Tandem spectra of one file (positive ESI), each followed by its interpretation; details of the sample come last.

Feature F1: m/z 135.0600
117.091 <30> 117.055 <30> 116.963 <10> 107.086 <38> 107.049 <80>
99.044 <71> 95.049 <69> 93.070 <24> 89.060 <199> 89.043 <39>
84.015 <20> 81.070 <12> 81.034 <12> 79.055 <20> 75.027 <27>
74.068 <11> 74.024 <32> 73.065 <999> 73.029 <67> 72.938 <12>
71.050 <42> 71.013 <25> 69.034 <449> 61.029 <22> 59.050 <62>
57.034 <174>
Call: Small ions: 73.065 C4H9O+, 59.050 C3H7O+, 57.034 C3H5O+. No formula scored well. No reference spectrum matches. Observed at 94 s.

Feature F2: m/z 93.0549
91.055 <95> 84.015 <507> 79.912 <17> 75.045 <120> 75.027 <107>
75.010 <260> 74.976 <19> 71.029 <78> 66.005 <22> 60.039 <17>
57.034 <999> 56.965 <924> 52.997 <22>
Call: Mass differences fit H2O to 75.045, 2 H2O to 57.034. Ion formula probably C3H9O3+. This ion alone may not settle the call. Much of the strong signal is not assigned to this ion. Observed at 90 s.

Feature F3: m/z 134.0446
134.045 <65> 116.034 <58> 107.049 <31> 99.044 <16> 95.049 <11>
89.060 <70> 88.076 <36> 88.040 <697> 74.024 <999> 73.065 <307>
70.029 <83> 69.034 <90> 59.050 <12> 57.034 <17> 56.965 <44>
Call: Mass differences fit CH2O2 to 88.040, C2H4O2 to 74.024. Likely Aspartic acid, NC(CC(=O)O)C(=O)O (C4H7NO4, [M+H]+). Class: Carboxylic acids and derivatives. Observed at 89 s.
Ranked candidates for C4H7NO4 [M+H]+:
Aspartic acid, NC(CC(=O)O)C(=O)O 81%
other 19%

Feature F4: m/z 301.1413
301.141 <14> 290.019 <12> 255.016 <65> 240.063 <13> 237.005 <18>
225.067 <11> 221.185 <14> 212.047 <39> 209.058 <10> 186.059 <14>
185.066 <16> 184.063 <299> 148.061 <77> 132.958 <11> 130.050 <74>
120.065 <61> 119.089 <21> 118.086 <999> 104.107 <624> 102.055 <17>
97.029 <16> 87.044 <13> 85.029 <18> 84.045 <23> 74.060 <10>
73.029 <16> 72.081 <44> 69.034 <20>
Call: Ion formula probably C16H22NaO4+. A better scan would help confirm this. Much of the strong signal is not assigned to this ion. Observed at 90 s.

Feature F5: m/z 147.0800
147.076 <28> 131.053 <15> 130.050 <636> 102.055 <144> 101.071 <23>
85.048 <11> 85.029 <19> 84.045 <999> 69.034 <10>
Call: No formula scored well. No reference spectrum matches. Observed at 94 s.

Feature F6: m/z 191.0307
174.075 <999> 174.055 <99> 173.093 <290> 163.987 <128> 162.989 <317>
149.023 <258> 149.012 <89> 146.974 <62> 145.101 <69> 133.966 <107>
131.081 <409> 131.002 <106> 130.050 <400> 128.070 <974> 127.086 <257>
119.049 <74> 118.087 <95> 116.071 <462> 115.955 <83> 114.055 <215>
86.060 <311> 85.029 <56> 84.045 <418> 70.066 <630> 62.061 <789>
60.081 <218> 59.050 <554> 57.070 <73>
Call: Small ions: 85.029 C4H5O2+. No formula scored well. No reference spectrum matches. Observed at 94 s.

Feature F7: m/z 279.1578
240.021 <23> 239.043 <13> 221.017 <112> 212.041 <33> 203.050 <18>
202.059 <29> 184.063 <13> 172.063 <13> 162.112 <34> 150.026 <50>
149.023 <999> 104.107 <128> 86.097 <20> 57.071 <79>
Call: C16H23O4+; most likely C16H22O4 as [M+H]+. No structure assigned. Class: Benzene and substituted derivatives. A better scan would help confirm this. Observed at 93 s.
Ranked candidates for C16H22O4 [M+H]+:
Dibutyl phthalate, CCCCOC(=O)c1ccccc1C(=O)OCCCC 35%
Diisobutyl phthalate, CC(C)COC(=O)c1ccccc1C(=O)OCC(C)C 10%
MEHP, CCCCC(CC)COC(=O)c1ccccc1C(=O)O 5%
Octyl hydrogen phthalate, CCCCCCCCOC(=O)c1ccccc1C(=O)O 4%
other 46%

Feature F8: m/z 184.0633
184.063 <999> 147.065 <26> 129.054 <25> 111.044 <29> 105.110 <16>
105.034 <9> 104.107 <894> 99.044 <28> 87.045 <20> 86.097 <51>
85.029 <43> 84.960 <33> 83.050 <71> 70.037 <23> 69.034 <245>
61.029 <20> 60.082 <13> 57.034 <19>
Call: Mass differences fit SO3 to 104.107. Assigned ions: 104.107 C5H14NO+, 86.097 C5H12N+, 83.050 C5H7O+, 69.034 C4H5O+. Ion formula probably C5H14NO4S+. Class: Organic sulfuric acids and derivatives. Observed at 88 s.

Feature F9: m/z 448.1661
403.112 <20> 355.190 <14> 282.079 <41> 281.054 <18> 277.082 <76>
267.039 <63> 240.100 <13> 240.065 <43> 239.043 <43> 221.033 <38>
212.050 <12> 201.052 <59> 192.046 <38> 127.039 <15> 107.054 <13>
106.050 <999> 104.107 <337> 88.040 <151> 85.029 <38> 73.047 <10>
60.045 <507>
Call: Small ions: 106.050 C3H8NO3+, 104.107 C5H14NO+, 60.045 C2H6NO+. Possible markers: 104.107 (choline). No formula scored well. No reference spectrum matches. Observed at 88 s.

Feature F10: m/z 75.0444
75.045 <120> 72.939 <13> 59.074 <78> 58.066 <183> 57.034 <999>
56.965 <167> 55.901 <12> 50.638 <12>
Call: Mass differences fit H2O to 57.034. C3H7O2+; most likely C3H6O2 as [M+H]+. No structure assigned. Observed at 92 s.
Ranked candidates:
propionate, CCC(=O)O as [M+H]+ 30%
Reuterin, O=CCCO as [M+H]+ 13%
Hydroxyacetone, CC(=O)CO as [M+H]+ 11%
Glycerol, OCC(O)CO as [M+H-H2O]+ 5%
other 41%

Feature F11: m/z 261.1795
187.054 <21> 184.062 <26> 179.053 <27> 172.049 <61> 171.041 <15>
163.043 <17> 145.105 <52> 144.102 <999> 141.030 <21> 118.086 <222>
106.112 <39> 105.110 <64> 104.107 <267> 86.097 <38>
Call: Fragment formulas: 144.102 C7H14NO2+, 104.107 C5H14NO+. Ion formula probably C12H25N2O4+. Observed at 93 s.

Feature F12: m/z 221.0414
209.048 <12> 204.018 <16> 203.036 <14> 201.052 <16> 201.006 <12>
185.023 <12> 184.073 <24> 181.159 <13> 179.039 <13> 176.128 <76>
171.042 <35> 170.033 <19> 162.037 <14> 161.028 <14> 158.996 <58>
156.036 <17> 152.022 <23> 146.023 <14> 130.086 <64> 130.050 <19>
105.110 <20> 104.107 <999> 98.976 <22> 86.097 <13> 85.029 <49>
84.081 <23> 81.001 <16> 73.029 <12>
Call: Ion formula C6H14KO6+; adduct and structure open. This ion alone may not settle the call. Much of the strong signal is not assigned to this ion. Observed at 87 s.

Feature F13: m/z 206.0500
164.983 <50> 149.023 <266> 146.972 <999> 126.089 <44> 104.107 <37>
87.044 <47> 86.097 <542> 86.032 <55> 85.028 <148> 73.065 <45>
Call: Small ions: 86.097 C5H12N+, 85.028 C4H5O2+. Possible markers: 86.097 (leucine or isoleucine immonium). No formula scored well. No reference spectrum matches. Observed at 92 s.

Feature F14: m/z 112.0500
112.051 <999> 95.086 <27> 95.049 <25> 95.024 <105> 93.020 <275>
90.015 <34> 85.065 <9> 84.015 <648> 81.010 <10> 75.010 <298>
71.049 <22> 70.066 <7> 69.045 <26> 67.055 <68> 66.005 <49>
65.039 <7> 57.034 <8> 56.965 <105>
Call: Mass differences fit NH3 to 95.024. C4H6N3O+; most likely C4H5N3O as [M+H]+. No structure assigned. Much of the strong signal is not assigned to this ion. Observed at 89 s.

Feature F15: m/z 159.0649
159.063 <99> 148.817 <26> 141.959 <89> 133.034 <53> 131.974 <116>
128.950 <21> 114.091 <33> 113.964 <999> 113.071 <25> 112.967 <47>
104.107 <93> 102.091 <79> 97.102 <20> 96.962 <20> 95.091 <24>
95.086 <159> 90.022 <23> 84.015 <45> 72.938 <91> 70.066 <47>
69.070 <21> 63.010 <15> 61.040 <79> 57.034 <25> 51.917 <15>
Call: Reads as inorganic or metal-containing ion. Observed at 91 s.

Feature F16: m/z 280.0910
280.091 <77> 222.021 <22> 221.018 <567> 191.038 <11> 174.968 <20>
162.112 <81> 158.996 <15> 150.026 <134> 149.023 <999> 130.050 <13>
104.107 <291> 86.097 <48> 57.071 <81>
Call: Mass differences fit C3H9N to 221.018. C8H20NO6P, seen as [M+Na]+; assigned to Glycero-3-phosphocholine, C[N+](C)(C)CCOP(=O)([O-])OCC(O)CO. Observed at 88 s.

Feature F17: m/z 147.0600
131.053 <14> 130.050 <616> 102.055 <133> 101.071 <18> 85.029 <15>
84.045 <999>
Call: Small ions: 84.045 C4H6NO+. Possible markers: 84.045 (glutamate or glutamine fragment). No formula scored well. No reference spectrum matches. Observed at 92 s.

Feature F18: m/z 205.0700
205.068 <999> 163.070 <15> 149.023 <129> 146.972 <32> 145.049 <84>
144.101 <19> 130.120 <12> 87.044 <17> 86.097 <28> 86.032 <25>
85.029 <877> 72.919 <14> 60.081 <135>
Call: Small ions: 85.029 C4H5O2+. Possible markers: 85.029 (the acylcarnitine marker). No formula scored well. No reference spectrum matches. Observed at 89 s.

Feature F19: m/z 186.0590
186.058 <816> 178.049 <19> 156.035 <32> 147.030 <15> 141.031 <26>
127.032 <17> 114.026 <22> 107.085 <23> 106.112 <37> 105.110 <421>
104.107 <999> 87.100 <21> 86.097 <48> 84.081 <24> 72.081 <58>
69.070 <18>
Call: Small ions: 72.081 C4H10N+. No formula scored well. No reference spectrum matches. Observed at 90 s.

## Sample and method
Organisms in the study include: Bacteria, Fungi
MS platform: Q Exactive Plus
Study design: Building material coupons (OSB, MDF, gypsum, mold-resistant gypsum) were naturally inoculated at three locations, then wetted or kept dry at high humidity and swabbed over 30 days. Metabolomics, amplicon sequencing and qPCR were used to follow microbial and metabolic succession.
Material: building material coupon swab
Setting: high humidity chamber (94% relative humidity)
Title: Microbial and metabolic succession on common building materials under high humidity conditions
Keywords: metabolomics, built environment
